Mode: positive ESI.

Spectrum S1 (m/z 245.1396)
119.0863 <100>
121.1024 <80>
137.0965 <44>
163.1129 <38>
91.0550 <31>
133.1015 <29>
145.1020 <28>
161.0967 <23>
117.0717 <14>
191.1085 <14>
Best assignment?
Tentative composition C12H21O5+. tR 208 s.
Fragment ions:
- m/z 191.1085 C12H15O2+
- m/z 163.1129 C11H15O+
- m/z 161.0967 C11H13O+
- m/z 145.1020 C11H13+
- m/z 137.0965 C9H13O+
- m/z 133.1015 C10H13+
- m/z 121.1024 C9H13+
- m/z 119.0863 C9H11+
- m/z 91.0550 C7H7+

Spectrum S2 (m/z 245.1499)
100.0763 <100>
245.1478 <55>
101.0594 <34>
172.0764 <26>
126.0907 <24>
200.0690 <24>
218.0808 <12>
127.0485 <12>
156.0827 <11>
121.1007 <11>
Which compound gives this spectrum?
Tentative composition C11H21N2O4+. tR 29 s.
Fragment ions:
- m/z 245.1478 C11H21N2O4+ precursor
- m/z 126.0907 C7H12NO+
- m/z 121.1007 C9H13+
- m/z 101.0594 C5H9O2+
- m/z 100.0763 C5H10NO+

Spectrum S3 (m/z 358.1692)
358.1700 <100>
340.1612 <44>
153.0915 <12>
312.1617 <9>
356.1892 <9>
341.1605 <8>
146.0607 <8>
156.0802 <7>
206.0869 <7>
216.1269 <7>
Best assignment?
Mass differences fit H2O to 340.1612. No confident formula. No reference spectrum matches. tR 202 s.

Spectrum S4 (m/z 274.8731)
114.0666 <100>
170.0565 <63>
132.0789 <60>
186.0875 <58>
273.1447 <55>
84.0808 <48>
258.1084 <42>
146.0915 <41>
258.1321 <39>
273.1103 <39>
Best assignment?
No confident formula. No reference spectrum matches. tR 15 s.

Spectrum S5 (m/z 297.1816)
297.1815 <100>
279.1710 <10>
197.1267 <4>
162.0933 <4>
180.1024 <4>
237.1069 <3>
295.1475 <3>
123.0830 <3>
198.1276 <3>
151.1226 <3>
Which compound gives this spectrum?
Tentative composition C15H25N2O4+. tR 194 s.
Fragment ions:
- m/z 297.1815 C15H25N2O4+ precursor
- m/z 279.1710 C15H23N2O3+
- m/z 198.1276 C14H16N+
- m/z 180.1024 C10H14NO2+
- m/z 151.1226 C9H15N2+

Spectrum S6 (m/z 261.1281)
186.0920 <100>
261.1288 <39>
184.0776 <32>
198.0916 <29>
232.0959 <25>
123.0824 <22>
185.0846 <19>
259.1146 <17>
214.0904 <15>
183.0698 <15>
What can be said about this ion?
No confident formula. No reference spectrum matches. tR 40 s.

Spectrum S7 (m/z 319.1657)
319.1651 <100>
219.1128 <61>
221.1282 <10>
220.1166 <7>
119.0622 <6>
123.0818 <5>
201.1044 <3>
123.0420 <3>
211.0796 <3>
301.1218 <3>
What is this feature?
Tentative composition C17H23N2O4+. tR 189 s.
Fragment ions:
- m/z 221.1282 C12H17N2O2+
- m/z 219.1128 C12H15N2O2+
- m/z 201.1044 C12H13N2O+
- m/z 123.0818 C8H11O+

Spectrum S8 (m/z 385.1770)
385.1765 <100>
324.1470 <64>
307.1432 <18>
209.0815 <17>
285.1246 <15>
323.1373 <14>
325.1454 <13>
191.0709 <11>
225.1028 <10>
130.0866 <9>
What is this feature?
Tentative formulas, best first: C21H25N2O5+, score 0.48. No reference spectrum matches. tR 173 s.

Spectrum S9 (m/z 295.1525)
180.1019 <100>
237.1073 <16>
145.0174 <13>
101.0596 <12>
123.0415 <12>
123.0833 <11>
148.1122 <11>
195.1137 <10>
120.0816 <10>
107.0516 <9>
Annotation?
Tentative composition C14H24NaO5+. This spectrum alone may not be enough to confirm it. Much of the strong signal is not assigned to this ion. tR 183 s.

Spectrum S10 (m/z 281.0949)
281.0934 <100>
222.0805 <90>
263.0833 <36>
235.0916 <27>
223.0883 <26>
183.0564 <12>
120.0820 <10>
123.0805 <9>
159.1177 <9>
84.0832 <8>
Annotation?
Mass differences fit H2O to 263.0833. By mass alone: 159.1177 C12H15+, 120.0820 C8H10N+. No confident formula. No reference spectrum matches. tR 213 s.

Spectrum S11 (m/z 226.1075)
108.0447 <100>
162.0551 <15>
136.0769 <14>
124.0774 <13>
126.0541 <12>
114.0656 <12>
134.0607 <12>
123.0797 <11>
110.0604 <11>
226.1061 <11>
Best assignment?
Likely formula C11H15NO4 ([M+H]+, ion C11H16NO4+). tR 24 s.
Fragment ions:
- m/z 226.1061 C11H16NO4+ precursor
- m/z 162.0551 C9H8NO2+
- m/z 136.0769 C8H10NO+
- m/z 134.0607 C8H8NO+
- m/z 126.0541 C6H8NO2+
- m/z 123.0797 C8H11O+
- m/z 110.0604 C6H8NO+
- m/z 108.0447 C6H6NO+

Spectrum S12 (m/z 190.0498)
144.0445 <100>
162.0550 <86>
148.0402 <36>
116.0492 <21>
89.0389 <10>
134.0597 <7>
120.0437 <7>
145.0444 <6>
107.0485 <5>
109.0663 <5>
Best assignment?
Likely Kynurenic acid, O=C(O)c1cc(=O)c2ccccc2[nH]1 (C10H7NO3, [M+H]+). Class: Quinolines and derivatives. tR 43 s.
Possible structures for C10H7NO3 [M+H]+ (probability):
- Kynurenic acid, O=C(O)c1cc(=O)c2ccccc2[nH]1: 0.75
- 8-hydroxy-2-quinolinecarboxylic acid, O=C(O)c1ccc2cccc(O)c2n1: 0.05
- none of these: 0.20
Fragment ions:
- m/z 162.0550 C9H8NO2+
- m/z 148.0402 C8H6NO2+
- m/z 144.0445 C9H6NO+
- m/z 134.0597 C8H8NO+
- m/z 120.0437 C7H6NO+
- m/z 116.0492 C8H6N+
- m/z 107.0485 C7H7O+
- m/z 89.0389 C7H5+

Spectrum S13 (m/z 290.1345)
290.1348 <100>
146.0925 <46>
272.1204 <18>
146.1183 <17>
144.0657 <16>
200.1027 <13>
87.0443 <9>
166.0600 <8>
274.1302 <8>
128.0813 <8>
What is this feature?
Mass differences fit C6H10O5 to 128.0813. By mass alone: 144.0657 C6H10NO3+, 87.0443 C4H7O2+. No confident formula. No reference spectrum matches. tR 16 s.

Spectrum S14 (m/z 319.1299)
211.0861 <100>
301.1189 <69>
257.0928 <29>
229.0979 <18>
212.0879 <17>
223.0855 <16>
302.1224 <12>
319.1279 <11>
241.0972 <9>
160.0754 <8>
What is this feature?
Mass differences fit H2O to 301.1189. Tentative formulas, best first: C16H19N2O5+, score 0.76. The first would be C16H18N2O5 as [M+H]+. If C16H19N2O5+: peaks explained: 301.1189 C16H17N2O4+, 257.0928 C14H13N2O3+, 241.0972 C14H13N2O2+, 229.0979 C13H13N2O2+, 223.0855 C14H11N2O+, 211.0861 C13H11N2O+, 160.0754 C10H10NO+. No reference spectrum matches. tR 46 s.

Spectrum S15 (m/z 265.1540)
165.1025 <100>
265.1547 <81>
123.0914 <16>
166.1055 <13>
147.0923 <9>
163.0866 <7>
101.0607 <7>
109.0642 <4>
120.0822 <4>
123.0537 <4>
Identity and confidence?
Tentative formulas, best first: C14H21N2O3+, score 0.27. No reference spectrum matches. tR 52 s.

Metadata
Sample origin: Homo sapiens
MS platform: maXis
Method: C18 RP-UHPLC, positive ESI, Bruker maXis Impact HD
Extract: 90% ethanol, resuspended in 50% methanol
Material: feces (swab extract)
Data set: feeding study
